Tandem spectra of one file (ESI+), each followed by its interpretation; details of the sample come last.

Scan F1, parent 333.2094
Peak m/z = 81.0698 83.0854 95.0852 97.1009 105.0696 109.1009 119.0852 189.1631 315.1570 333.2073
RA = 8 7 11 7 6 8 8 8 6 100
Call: Formula candidates: C17H33O4S+ (87% of fragment height). Top candidate: [M+H]+ of C17H32O4S. If C17H33O4S+: main product ions: 189.1631 C14H21+, 119.0852 C9H11+, 109.1009 C8H13+, 105.0696 C8H9+, 97.1009 C7H13+, 95.0852 C7H11+, 83.0854 C6H11+, 81.0698 C6H9+. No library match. Eluted at 349 s.

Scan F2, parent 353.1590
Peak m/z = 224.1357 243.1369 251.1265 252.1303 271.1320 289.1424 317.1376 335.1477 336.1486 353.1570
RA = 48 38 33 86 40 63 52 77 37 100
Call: Ion C18H25O7+, likely [M+H]+ of C18H24O7; structure open. Eluted at 324 s.
Annotated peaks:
  353.1570 precursor
  335.1477 C18H23O6+ (H2O lost)
  317.1376 C18H21O5+ (2 H2O lost)
  289.1424 C17H21O4+ (CH2O2 + H2O lost)
  271.1320 C17H19O3+ (CH6O4 lost)
  251.1265 C14H19O4+
  243.1369 C16H19O2+

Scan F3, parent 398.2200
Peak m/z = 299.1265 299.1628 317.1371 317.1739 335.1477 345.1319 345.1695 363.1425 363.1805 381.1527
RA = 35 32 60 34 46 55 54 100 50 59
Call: No formula scored well. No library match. Eluted at 327 s.

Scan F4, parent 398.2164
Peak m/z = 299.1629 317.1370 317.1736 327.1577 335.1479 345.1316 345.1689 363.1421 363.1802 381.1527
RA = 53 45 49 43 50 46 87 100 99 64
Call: Ion C20H32NO7+, likely [M+NH4]+ of C20H28O7; structure open. Eluted at 359 s.
Annotated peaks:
  363.1802 C20H27O6+ (H2O + NH3 lost)
  345.1689 C20H25O5+ (2 H2O + NH3 lost)
  335.1479 C18H23O6+ (C2H9NO lost)
  327.1577 C20H23O4+ (H9NO3 lost)
  317.1736 C19H25O4+ (CH7NO3 lost)
  317.1370 C18H21O5+ (C2H11NO2 lost)
  299.1629 C19H23O3+ (CH9NO4 lost)

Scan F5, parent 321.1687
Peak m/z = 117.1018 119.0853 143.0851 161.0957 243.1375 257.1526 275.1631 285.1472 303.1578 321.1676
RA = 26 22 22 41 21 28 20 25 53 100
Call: Ion C18H25O5+, likely [M+H]+ of C18H24O5; structure open. Eluted at 393 s.
Annotated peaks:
  321.1676 precursor
  303.1578 C18H23O4+ (H2O lost)
  285.1472 C18H21O3+ (2 H2O lost)
  275.1631 C17H23O3+ (CH2O2 lost)
  257.1526 C17H21O2+ (CH2O2 + H2O lost)
  243.1375 C16H19O2+ (C2H6O3 lost)
  161.0957 C11H13O+
  143.0851 C11H11+
  119.0853 C9H11+

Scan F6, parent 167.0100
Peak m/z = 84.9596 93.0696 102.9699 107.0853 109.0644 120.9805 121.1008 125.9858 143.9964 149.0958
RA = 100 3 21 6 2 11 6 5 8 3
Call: Probably not a sample metabolite as such: calcium adduct ion, CaC3H8N2O2Na+. Eluted at 389 s.

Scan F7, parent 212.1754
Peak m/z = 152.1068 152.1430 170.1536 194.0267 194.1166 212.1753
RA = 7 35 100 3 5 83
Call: Ion C11H22N3O+, likely [M+H]+ of C11H21N3O; structure open. Eluted at 308 s.
Annotated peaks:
  212.1753 precursor
  170.1536 C10H20NO+ (CH2N2 lost)
  152.1430 C10H18N+ (CH4N2O lost)
  152.1068 C9H14NO+ (C2H8N2 lost)

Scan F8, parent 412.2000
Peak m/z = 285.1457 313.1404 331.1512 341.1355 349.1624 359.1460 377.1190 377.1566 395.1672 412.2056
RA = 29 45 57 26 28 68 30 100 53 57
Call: No formula scored well. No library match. Eluted at 302 s.

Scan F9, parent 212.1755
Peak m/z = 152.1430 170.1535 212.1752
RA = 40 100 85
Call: Ion C11H22N3O+, likely [M+H]+ of C11H21N3O; structure open. Eluted at 332 s.
Annotated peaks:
  212.1752 precursor
  170.1535 C10H20NO+ (CH2N2 lost)
  152.1430 C10H18N+ (CH4N2O lost)

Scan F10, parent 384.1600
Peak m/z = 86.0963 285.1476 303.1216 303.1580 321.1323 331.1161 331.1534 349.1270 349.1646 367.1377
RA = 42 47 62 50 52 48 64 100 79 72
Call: Probably not a sample metabolite as such: calcium adduct ion, CaC13H32N2O6S+. Eluted at 293 s.

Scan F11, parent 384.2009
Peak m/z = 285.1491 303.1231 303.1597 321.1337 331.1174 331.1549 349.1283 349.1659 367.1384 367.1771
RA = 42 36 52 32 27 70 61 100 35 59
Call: The ion is C19H30NO7+. A better scan would help confirm this. Eluted at 327 s.

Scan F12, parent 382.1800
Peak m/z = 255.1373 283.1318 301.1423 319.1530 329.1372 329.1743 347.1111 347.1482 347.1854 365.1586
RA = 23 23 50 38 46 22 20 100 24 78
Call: Reads as metal adduct ion. Eluted at 321 s.

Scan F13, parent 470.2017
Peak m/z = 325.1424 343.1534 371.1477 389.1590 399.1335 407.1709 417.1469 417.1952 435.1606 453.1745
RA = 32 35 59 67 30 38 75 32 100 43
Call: The ion is C22H32NO10+. Eluted at 307 s.
Annotated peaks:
  453.1745 C22H29O10+ (NH3 lost)
  389.1590 C21H25O7+ (CH7NO3 lost)
  371.1477 C21H23O6+ (CH9NO4 lost)
  343.1534 C20H23O5+
  325.1424 C20H21O4+

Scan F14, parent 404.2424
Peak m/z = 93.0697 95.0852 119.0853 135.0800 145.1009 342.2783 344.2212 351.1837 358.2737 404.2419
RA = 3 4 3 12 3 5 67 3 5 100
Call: Ion C23H34NO5+, likely [M+H]+ of C23H33NO5; structure open. Eluted at 360 s.
Annotated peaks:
  404.2419 precursor
  344.2212 C21H30NO3+ (C2H4O2 lost)
  135.0800 C9H11O+
  119.0853 C9H11+
  95.0852 C7H11+
  93.0697 C7H9+

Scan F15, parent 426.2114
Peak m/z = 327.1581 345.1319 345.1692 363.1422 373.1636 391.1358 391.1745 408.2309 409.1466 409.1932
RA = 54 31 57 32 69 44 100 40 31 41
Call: Ion C21H32NO8+, likely [M+NH4]+ of C21H28O8; structure open. Eluted at 339 s.
Annotated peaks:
  391.1745 C21H27O7+ (H2O + NH3 lost)
  373.1636 C21H25O6+ (2 H2O + NH3 lost)
  363.1422 C19H23O7+ (C2H9NO lost)
  345.1692 C20H25O5+ (CH7NO3 lost)
  345.1319 C19H21O6+ (C2H11NO2 lost)
  327.1581 C20H23O4+ (CH9NO4 lost)

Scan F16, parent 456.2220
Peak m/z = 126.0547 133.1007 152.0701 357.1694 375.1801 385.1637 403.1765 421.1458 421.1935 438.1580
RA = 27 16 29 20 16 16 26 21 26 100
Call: The ion is C22H34NO9+. Eluted at 333 s.
Annotated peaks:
  385.1637 C22H25O6+ (H9NO3 lost)
  375.1801 C21H27O6+ (CH7NO3 lost)
  357.1694 C21H25O5+ (CH9NO4 lost)
  152.0701 C8H10NO2+

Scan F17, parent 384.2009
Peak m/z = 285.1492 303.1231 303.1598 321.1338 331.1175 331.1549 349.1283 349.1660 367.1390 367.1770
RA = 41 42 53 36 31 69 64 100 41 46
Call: The ion is C19H30NO7+. A better scan would help confirm this. Eluted at 322 s.

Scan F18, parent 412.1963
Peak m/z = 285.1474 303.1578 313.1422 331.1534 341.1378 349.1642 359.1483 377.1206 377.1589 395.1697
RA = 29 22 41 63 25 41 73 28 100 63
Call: Losses from the precursor: NH3 to 395.1697, H2O + NH3 to 377.1589. Formula candidates: C20H30NO8+ (88% of fragment height). Top candidate: [M+NH4]+ of C20H26O8. If C20H30NO8+: peaks explained: 395.1697 C20H27O8+, 377.1589 C20H25O7+, 359.1483 C20H23O6+, 349.1642 C19H25O6+, 341.1378 C20H21O5+, 331.1534 C19H23O5+, 313.1422 C19H21O4+, 303.1578 C18H23O4+, 285.1474 C18H21O3+. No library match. Eluted at 307 s.

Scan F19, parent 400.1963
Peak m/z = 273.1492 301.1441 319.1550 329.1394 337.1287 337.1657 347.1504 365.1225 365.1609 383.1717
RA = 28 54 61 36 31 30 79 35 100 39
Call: The ion is C19H30NO8+. A better scan would help confirm this. Eluted at 306 s.

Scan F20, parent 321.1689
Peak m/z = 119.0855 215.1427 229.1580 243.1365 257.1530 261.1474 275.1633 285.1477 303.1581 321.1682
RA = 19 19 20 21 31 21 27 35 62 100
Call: Losses from the precursor: H2O to 303.1581, 2 H2O to 285.1477, CH2O2 to 275.1633, CH2O2 + H2O to 257.1530. Small ions: 119.0855 C9H11+. No formula scored well. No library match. Eluted at 374 s.

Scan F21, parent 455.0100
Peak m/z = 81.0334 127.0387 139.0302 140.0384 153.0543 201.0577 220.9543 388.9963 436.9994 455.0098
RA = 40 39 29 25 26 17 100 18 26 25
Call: Losses from the precursor: H2O to 436.9994. Small ions: 153.0543 C8H9O3+, 127.0387 C6H7O3+, 81.0334 C5H5O+. No formula scored well. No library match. Eluted at 325 s.

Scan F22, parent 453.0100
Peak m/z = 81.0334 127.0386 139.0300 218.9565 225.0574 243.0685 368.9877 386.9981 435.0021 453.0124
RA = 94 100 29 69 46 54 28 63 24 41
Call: Small ions: 127.0386 C6H7O3+, 81.0334 C5H5O+. Formula candidates: C12H14N4O11PS+ (96% of fragment height). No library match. Eluted at 336 s.

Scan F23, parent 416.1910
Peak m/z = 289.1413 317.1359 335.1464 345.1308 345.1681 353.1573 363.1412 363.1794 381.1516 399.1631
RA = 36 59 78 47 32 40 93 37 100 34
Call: Ion C19H30NO9+, likely [M+NH4]+ of C19H26O9; structure open. Eluted at 311 s.

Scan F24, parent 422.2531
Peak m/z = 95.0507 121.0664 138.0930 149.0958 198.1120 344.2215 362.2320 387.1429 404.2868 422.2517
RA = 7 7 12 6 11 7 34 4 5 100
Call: Losses from the precursor: C2H4O2 to 362.2320. Small ions: 149.0958 C10H13O+. No formula scored well. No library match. Eluted at 311 s.

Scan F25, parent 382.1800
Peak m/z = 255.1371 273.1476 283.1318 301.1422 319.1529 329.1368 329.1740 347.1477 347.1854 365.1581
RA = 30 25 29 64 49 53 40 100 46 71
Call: Reads as metal adduct ion. Eluted at 348 s.

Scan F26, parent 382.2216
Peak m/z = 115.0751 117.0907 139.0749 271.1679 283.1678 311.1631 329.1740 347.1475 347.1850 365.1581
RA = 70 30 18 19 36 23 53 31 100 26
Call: Ion C20H32NO6+, likely [M+NH4]+ of C20H28O6; structure open. A better scan would help confirm this. Eluted at 382 s.
Annotated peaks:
  347.1850 C20H27O5+ (H2O + NH3 lost)
  329.1740 C20H25O4+ (2 H2O + NH3 lost)
  311.1631 C20H23O3+ (H9NO3 lost)
  283.1678 C19H23O2+ (CH9NO4 lost)
  271.1679 C18H23O2+
  139.0749 C8H11O2+
  117.0907 C6H13O2+
  115.0751 C6H11O2+

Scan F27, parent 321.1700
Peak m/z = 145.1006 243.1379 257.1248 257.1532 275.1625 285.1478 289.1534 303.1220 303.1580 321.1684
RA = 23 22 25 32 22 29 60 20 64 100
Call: Ion C18H25O5+, likely [M+H]+ of C18H24O5; structure open. Eluted at 345 s.
Annotated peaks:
  321.1684 precursor
  303.1580 C18H23O4+ (H2O lost)
  285.1478 C18H21O3+ (2 H2O lost)
  275.1625 C17H23O3+ (CH2O2 lost)
  257.1532 C17H21O2+ (CH2O2 + H2O lost)
  243.1379 C16H19O2+ (C2H6O3 lost)

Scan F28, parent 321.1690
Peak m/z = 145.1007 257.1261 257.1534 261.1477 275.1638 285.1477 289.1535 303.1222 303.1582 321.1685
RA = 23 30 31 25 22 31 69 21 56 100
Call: Ion C18H25O5+, likely [M+H]+ of C18H24O5; structure open. Eluted at 344 s.
Annotated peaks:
  321.1685 precursor
  303.1582 C18H23O4+ (H2O lost)
  285.1477 C18H21O3+ (2 H2O lost)
  275.1638 C17H23O3+ (CH2O2 lost)
  261.1477 C16H21O3+ (C2H4O2 lost)
  257.1534 C17H21O2+ (CH2O2 + H2O lost)

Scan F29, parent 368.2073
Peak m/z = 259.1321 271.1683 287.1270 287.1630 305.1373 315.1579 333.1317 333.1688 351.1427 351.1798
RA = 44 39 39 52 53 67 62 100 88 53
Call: Ion C19H30NO6+, likely [M+NH4]+ of C19H26O6; structure open. A better scan would help confirm this. Eluted at 350 s.
Annotated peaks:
  351.1798 C19H27O6+ (NH3 lost)
  333.1688 C19H25O5+ (H2O + NH3 lost)
  315.1579 C19H23O4+ (2 H2O + NH3 lost)
  305.1373 C17H21O5+ (C2H9NO lost)
  287.1630 C18H23O3+ (CH7NO3 lost)
  287.1270 C17H19O4+ (C2H11NO2 lost)
  271.1683 C18H23O2+ (CH7NO4 lost)
  259.1321 C16H19O3+

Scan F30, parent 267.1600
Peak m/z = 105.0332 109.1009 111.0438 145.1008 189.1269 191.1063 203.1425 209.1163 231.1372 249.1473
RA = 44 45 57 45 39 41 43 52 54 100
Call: Ion C15H23O4+, likely [M+H]+ of C15H22O4; structure open. Eluted at 393 s.
Annotated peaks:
  249.1473 C15H21O3+ (H2O lost)
  231.1372 C15H19O2+ (2 H2O lost)
  209.1163 C12H17O3+ (C3H6O lost)
  203.1425 C14H19O+ (CH2O2 + H2O lost)
  191.1063 C12H15O2+ (C3H8O2 lost)
  189.1269 C13H17O+ (C2H6O3 lost)
  111.0438 C6H7O2+
  109.1009 C8H13+
  105.0332 C7H5O+
